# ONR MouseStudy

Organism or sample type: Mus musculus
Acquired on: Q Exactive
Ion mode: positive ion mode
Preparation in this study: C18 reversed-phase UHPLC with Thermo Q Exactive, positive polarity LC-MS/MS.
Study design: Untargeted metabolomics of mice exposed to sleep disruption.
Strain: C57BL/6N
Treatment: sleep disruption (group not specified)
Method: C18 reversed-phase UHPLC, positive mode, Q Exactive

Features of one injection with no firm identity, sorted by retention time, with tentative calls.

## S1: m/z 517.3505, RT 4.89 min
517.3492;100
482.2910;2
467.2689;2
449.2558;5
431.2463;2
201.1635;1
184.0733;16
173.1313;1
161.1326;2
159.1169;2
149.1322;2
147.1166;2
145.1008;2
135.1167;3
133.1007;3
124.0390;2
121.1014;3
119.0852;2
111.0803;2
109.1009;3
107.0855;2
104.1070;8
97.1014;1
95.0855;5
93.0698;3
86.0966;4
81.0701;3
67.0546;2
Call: Small ions: 161.1326 C12H17+, 159.1169 C12H15+, 149.1322 C11H17+, 147.1166 C11H15+, 145.1008 C11H13+, 135.1167 C10H15+, 133.1007 C10H13+, 119.0852 C9H11+, 109.1009 C8H13+, 107.0855 C8H11+, 104.1070 C5H14NO+, 97.1014 C7H13+, 95.0855 C7H11+, 93.0698 C7H9+, 86.0966 C5H12N+, 81.0701 C6H9+, 67.0546 C5H7+.

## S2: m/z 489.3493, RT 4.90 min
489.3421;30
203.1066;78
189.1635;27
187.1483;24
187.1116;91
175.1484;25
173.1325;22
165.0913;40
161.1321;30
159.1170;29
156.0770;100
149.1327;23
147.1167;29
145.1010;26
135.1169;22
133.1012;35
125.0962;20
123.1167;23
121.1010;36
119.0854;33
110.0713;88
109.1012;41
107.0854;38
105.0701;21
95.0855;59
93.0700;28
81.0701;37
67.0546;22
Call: Small ions: 173.1325 C13H17+, 161.1321 C12H17+, 159.1170 C12H15+, 149.1327 C11H17+, 147.1167 C11H15+, 145.1010 C11H13+, 135.1169 C10H15+, 133.1012 C10H13+, 123.1167 C9H15+, 119.0854 C9H11+, 109.1012 C8H13+, 107.0854 C8H11+, 105.0701 C8H9+, 95.0855 C7H11+, 93.0700 C7H9+, 81.0701 C6H9+, 67.0546 C5H7+.

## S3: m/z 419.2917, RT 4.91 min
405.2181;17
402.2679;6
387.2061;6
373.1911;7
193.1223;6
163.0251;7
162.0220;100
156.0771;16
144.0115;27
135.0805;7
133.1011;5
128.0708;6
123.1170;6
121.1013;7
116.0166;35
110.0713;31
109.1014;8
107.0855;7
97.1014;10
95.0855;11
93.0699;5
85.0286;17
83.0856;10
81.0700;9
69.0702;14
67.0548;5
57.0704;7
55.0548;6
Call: Best ion formula, uncertain: C27H40NaO2+. Another ion of the same compound would help confirm this. Some main peaks are unassigned, so the spectrum may be mixed.

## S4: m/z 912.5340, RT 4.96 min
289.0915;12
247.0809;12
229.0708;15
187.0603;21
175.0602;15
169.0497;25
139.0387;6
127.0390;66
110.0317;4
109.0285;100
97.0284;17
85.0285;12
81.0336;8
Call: C47H78NO16+; most likely C47H74O16 as [M+NH4]+. No structure assigned.
Fragment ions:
  81.0336 C5H5O+
  85.0285 C4H5O2+
  97.0284 C5H5O2+
  109.0285 C6H5O2+
  127.0390 C6H7O3+
  139.0387 C7H7O3+
  169.0497 C8H9O4+
  175.0602 C7H11O5+
  187.0603 C8H11O5+
  229.0708 C10H13O6+
  247.0809 C10H15O7+
  289.0915 C12H17O8+

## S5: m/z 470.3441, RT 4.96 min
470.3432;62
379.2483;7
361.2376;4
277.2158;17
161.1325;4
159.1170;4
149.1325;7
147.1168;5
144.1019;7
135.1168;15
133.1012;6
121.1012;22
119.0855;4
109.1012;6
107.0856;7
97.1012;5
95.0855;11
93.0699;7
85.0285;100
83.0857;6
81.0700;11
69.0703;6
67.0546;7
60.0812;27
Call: Small ions: 149.1325 C11H17+, 147.1168 C11H15+, 135.1168 C10H15+, 133.1012 C10H13+, 109.1012 C8H13+, 107.0856 C8H11+, 95.0855 C7H11+, 93.0699 C7H9+, 85.0285 C4H5O2+, 83.0857 C6H11+, 81.0700 C6H9+, 69.0703 C5H9+, 67.0546 C5H7+, 60.0812 C3H10N+.

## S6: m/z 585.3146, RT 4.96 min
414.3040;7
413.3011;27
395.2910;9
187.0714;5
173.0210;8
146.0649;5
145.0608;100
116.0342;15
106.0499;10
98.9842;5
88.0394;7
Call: C25H50N2O11P+; most likely C25H49N2O11P as [M+H]+. No structure assigned. Class: Carboxylic acids and derivatives.
Fragment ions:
  88.0394 C3H6NO2+
  98.9842 H4O4P+
  106.0499 C3H8NO3+
  116.0342 C4H6NO3+
  145.0608 C5H9N2O3+
  173.0210 C3H10O6P+
  187.0714 C7H11N2O4+
Candidates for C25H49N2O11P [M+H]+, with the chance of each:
  CC(C)CCCCCCCCCCCC(O)CC(=O)NCC(=O)NC(COP(=O)(O)OCC(O)CO)C(=O)O (in silico) 0.15
  none of these 0.85

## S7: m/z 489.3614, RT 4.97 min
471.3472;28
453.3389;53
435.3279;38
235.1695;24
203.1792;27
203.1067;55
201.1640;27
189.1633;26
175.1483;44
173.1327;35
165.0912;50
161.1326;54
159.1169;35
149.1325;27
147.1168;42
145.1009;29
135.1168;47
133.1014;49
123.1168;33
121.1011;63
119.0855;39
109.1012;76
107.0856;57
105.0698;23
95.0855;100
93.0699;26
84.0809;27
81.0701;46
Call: Precursor loses 2 H2O to 453.3389. Small ions: 173.1327 C13H17+, 161.1326 C12H17+, 159.1169 C12H15+, 149.1325 C11H17+, 147.1168 C11H15+, 145.1009 C11H13+, 135.1168 C10H15+, 133.1014 C10H13+, 123.1168 C9H15+, 119.0855 C9H11+, 109.1012 C8H13+, 107.0856 C8H11+, 105.0698 C8H9+, 95.0855 C7H11+, 93.0699 C7H9+, 84.0809 C5H10N+, 81.0701 C6H9+.

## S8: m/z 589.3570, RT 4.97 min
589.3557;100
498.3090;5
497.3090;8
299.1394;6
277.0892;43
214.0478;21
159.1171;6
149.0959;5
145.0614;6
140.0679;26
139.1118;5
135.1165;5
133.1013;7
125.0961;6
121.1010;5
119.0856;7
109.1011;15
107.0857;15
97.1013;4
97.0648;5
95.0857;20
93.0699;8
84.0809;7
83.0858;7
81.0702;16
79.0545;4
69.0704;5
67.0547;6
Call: Small ions: 159.1171 C12H15+, 135.1165 C10H15+, 133.1013 C10H13+, 119.0856 C9H11+, 109.1011 C8H13+, 107.0857 C8H11+, 97.1013 C7H13+, 95.0857 C7H11+, 93.0699 C7H9+, 84.0809 C5H10N+, 83.0858 C6H11+, 81.0702 C6H9+, 79.0545 C6H7+, 69.0704 C5H9+, 67.0547 C5H7+.

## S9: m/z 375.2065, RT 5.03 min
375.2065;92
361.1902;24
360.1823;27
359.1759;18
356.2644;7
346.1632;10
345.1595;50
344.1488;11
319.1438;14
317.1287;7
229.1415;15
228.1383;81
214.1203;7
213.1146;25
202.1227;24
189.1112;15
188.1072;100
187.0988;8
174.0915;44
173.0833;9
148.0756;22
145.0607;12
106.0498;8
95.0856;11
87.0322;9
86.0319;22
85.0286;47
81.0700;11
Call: Best ion formula, uncertain: C24H27N2O2+.
Fragment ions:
  81.0700 C6H9+
  85.0286 C4H5O2+
  95.0856 C7H11+
  148.0756 C9H10NO+
  174.0915 C11H12NO+
  188.1072 C12H14NO+
  202.1227 C13H16NO+
  213.1146 C14H15NO+•
  228.1383 C15H18NO+
  317.1287 C20H17N2O2+
  319.1438 C20H19N2O2+
  345.1595 C22H21N2O2+
  359.1759 C23H23N2O2+
  360.1823 C23H24N2O2+•
  361.1902 C23H25N2O2+
  375.2065 C24H27N2O2+ precursor

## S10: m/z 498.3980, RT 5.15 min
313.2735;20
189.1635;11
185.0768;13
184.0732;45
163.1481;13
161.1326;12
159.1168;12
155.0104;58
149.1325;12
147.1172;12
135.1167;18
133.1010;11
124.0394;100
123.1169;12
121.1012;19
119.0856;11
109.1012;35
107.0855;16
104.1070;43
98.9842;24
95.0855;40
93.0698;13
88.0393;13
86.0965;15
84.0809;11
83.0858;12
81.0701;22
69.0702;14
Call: Small ions: 163.1481 C12H19+, 161.1326 C12H17+, 159.1168 C12H15+, 149.1325 C11H17+, 147.1172 C11H15+, 135.1167 C10H15+, 133.1010 C10H13+, 123.1169 C9H15+, 119.0856 C9H11+, 109.1012 C8H13+, 107.0855 C8H11+, 104.1070 C5H14NO+, 95.0855 C7H11+, 93.0698 C7H9+, 88.0393 C3H6NO2+, 86.0965 C5H12N+, 84.0809 C5H10N+, 83.0858 C6H11+, 81.0701 C6H9+, 69.0702 C5H9+.

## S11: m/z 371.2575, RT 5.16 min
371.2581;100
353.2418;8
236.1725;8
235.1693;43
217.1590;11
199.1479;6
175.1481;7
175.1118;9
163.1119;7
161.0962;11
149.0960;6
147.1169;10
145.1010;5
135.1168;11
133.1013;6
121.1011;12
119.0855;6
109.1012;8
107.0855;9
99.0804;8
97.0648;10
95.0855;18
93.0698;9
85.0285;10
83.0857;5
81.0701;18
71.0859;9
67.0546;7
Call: [M+H]+ of C24H34O3, probably 3-oxochola-4,6-dien-24-oate, CC(CCC(=O)O)C1CCC2C3C=CC4=CC(=O)CCC4(C)C3CCC12C. Class: Steroids and steroid derivatives.
Fragment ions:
  67.0546 C5H7+
  71.0859 C5H11+
  81.0701 C6H9+
  83.0857 C6H11+
  85.0285 C4H5O2+
  93.0698 C7H9+
  95.0855 C7H11+
  97.0648 C6H9O+
  99.0804 C6H11O+
  107.0855 C8H11+
  109.1012 C8H13+
  119.0855 C9H11+
  133.1013 C10H13+
  135.1168 C10H15+
  145.1010 C11H13+
  147.1169 C11H15+
  149.0960 C10H13O+
  161.0962 C11H13O+
  163.1119 C11H15O+
  175.1118 C12H15O+
  175.1481 C13H19+
  199.1479 C15H19+
  217.1590 C15H21O+
  235.1693 C15H23O2+
  371.2581 C24H35O3+ precursor
Candidates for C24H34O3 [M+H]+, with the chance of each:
  3-oxochola-4,6-dien-24-oate, CC(CCC(=O)O)C1CCC2C3C=CC4=CC(=O)CCC4(C)C3CCC12C 0.86
  none of these 0.14
